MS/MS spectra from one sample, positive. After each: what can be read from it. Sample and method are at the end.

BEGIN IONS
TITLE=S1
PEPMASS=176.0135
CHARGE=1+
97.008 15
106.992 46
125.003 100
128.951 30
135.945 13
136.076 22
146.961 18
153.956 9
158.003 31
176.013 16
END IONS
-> Neutral losses: H2O to 158.003. Elutes at 2.3 min.

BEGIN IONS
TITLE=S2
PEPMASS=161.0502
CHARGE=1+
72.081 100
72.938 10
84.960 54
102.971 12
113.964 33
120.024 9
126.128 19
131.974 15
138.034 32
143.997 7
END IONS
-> Not annotated. Elutes at 2.2 min.

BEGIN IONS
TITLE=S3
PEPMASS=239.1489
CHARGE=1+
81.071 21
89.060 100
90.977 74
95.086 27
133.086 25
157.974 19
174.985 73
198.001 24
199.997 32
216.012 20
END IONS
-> Tentative composition C10H23O6+. This spectrum alone may not be enough to confirm it. Some main peaks are unassigned, so the spectrum may be mixed. Elutes at 1.9 min.

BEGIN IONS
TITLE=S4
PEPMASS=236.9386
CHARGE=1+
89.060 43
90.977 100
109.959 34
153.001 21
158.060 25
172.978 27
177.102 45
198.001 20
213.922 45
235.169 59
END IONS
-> Not annotated. Elutes at 2.1 min.

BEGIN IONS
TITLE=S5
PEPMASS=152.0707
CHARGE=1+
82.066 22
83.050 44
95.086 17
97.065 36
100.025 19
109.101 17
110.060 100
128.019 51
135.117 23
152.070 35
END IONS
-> Ion C8H10NO2+, likely [M+H]+ of C8H9NO2; structure open. Elutes at 1.7 min.
Peaks: 82.066 = C5H8N+ loss of C3H2O2 | 83.050 = C5H7O+ loss of C3H3NO | 97.065 = C6H9O+ loss of C2HNO | 110.060 = C6H8NO+ loss of C2H2O | 152.070 = C8H10NO2+ precursor

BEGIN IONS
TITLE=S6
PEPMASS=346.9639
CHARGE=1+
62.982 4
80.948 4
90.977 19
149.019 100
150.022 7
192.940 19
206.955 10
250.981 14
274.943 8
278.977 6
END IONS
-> Likely inorganic or metal-containing ion. Elutes at 1.7 min.

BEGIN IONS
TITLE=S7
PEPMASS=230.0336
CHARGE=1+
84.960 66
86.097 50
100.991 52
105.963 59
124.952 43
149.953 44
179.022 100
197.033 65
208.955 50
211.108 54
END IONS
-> Neutral losses: C5H7NO3 to 100.991. Elutes at 2.0 min.

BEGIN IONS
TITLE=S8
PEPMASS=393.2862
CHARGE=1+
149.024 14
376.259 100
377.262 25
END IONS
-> Tentative composition C21H37N4O3+. Elutes at 2.0 min.

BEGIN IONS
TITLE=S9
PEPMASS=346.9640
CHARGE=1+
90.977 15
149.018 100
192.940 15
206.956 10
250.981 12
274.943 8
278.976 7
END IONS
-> Likely inorganic or metal-containing ion. Elutes at 2.3 min.

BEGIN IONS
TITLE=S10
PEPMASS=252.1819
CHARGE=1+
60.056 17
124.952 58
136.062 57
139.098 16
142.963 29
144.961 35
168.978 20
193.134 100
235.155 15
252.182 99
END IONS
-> Neutral losses: NH3 to 235.155. By mass alone: 139.098 C6H11N4+, 136.062 C5H6N5+. Elutes at 2.2 min.

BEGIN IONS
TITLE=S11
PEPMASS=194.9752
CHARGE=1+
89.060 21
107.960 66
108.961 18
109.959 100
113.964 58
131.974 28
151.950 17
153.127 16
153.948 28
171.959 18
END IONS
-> Likely inorganic or metal-containing ion. Elutes at 2.0 min.

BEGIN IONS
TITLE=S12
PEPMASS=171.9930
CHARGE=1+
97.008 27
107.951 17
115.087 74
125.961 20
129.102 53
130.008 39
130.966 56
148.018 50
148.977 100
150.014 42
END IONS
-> Unknown. Elutes at 1.7 min.

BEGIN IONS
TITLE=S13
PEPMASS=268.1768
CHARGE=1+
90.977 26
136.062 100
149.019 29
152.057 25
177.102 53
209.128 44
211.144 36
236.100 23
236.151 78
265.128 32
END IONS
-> Neutral losses: CH4O to 236.151. Formula candidates: C12H22N5O2+ 0.72. The first would be C12H21N5O2 as [M+H]+. If C12H22N5O2+: fragment formulas: 236.151 C11H18N5O+, 211.144 C11H19N2O2+, 209.128 C11H17N2O2+, 177.102 C10H13N2O+, 152.057 C5H6N5O+, 136.062 C5H6N5+. Elutes at 2.0 min.

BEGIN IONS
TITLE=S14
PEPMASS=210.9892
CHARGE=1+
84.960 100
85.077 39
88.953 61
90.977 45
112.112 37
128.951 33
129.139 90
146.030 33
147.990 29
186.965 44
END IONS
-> Unassigned. Elutes at 2.2 min.

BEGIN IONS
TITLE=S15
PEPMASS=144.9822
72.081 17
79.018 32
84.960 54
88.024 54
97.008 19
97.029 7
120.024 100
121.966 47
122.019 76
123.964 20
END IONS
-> Neutral losses: C2H4O2 to 84.960. Elutes at 2.1 min.

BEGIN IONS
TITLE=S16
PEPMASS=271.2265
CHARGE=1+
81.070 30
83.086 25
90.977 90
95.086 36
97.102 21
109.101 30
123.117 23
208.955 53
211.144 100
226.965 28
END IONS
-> Tentative composition C16H31O3+. Elutes at 1.9 min.

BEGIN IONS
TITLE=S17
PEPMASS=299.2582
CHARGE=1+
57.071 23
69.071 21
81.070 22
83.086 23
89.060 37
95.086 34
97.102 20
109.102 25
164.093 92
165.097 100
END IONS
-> The ion is C18H35O3+. Some main peaks are unassigned, so the spectrum may be mixed. Elutes at 1.9 min.

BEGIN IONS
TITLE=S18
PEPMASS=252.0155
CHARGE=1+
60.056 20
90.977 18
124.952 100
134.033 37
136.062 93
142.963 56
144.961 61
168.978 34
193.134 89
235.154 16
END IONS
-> No annotation. Elutes at 2.3 min.

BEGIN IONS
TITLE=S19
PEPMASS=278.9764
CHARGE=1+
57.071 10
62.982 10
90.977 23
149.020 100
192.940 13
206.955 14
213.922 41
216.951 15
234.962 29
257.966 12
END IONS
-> Likely inorganic or metal-containing ion. Elutes at 1.9 min.

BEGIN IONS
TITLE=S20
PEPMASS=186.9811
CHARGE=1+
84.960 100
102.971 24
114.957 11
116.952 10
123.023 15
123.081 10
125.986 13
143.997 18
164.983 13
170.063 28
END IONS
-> Likely inorganic or metal-containing ion. Elutes at 1.9 min.

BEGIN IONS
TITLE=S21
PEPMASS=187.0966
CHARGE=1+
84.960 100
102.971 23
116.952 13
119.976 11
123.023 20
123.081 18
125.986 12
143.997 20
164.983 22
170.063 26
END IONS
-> Ion C9H15O4+, likely [M+H]+ of C9H14O4; structure open. Some main peaks are unassigned, so the spectrum may be mixed. Elutes at 1.9 min.

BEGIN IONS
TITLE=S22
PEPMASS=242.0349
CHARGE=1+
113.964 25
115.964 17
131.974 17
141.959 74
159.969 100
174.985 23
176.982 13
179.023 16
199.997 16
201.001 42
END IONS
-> Likely inorganic or metal-containing ion. Elutes at 2.1 min.

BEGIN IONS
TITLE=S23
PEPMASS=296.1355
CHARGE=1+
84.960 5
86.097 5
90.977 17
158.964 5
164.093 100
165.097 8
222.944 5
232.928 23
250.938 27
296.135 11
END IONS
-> [M+H]+ of C12H17N5O4; a weak lead is n6-ethyladenosine, CCNc1ncnc2c1ncn2C1OC(CO)C(O)C1O or something close to it. Class: Purine nucleosides. Elutes at 2.3 min.
Ranked candidates for C12H17N5O4 [M+H]+: N6,N6-Dimethyladenosine, CN(C)c1ncnc2c1ncn2C1OC(CO)C(O)C1O: 0.11 | n6-ethyladenosine, CCNc1ncnc2c1ncn2C1OC(CO)C(O)C1O: 0.06 | other: 0.83
Peaks: 86.097 = C5H12N+ | 164.093 = C7H10N5+ loss of C5H8O4 | 296.135 = C12H18N5O4+ precursor

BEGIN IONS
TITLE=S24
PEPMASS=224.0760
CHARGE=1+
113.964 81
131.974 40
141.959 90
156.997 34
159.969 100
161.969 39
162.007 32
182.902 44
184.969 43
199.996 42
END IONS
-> Not annotated. Elutes at 1.9 min.

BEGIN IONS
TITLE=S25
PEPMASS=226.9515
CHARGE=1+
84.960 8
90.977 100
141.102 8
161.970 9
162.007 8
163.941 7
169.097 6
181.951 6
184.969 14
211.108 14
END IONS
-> Likely inorganic or metal-containing ion. Elutes at 2.0 min.

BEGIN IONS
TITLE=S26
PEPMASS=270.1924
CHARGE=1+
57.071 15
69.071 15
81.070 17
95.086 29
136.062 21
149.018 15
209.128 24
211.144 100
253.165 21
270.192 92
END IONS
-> Neutral losses: NH3 to 253.165. Elutes at 1.8 min.

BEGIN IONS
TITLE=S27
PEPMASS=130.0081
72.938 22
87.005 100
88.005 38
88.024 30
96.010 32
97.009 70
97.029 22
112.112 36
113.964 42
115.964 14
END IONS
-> By mass alone: 97.029 C5H5O2+. Elutes at 2.1 min.

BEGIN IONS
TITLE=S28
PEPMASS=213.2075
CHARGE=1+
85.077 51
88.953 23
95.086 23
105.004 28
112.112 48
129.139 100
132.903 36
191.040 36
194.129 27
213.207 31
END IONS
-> Tentative composition C11H25N4+. Elutes at 2.3 min.
Peaks: 85.077 = C4H9N2+ loss of C7H16N2 | 95.086 = C7H11+ loss of C4H14N4 | 112.112 = C7H14N+ loss of C4H11N3 | 129.139 = C7H17N2+ loss of C4H8N2 | 213.207 = C11H25N4+ precursor

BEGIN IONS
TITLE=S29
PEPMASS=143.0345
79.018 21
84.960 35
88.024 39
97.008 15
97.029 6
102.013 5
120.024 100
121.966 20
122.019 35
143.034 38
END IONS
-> Neutral losses: CH2O2 + H2O to 79.018. By mass alone: 97.029 C5H5O2+, 79.018 C5H3O+. Elutes at 2.3 min.

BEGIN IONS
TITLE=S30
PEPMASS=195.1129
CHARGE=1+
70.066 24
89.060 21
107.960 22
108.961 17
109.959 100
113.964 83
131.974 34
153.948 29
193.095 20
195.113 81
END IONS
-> Tentative composition C10H15N2O2+. This spectrum alone may not be enough to confirm it. Some main peaks are unassigned, so the spectrum may be mixed. Elutes at 1.8 min.

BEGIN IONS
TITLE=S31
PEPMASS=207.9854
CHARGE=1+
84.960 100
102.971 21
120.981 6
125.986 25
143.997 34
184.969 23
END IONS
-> Likely inorganic or metal-containing ion. Elutes at 1.8 min.

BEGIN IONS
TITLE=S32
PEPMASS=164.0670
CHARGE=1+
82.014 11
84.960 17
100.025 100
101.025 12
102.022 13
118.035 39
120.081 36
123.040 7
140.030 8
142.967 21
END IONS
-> Unassigned. Elutes at 1.7 min.

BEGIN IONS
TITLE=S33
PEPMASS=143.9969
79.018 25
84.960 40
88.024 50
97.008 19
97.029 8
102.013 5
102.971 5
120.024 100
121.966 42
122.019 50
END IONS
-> By mass alone: 97.029 C5H5O2+, 79.018 C5H3O+. Elutes at 1.9 min.

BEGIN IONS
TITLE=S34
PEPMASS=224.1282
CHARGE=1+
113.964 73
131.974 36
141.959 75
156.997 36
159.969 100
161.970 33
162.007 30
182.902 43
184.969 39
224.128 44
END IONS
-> Tentative composition C12H18NO3+. This spectrum alone may not be enough to confirm it. Some main peaks are unassigned, so the spectrum may be mixed. Elutes at 2.1 min.

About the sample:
Organism: Streptomyces nojiriensis
Mass spectrometer: Q Exactive HF
Study design: Test upload of LC-MS data from Streptomyces nojiriensis, strain JCM3382, with three runs that appear to be replicates.
Sample metadata: strain: JCM3382
Dataset: Test upload 20210730 test Data set
Keywords: none
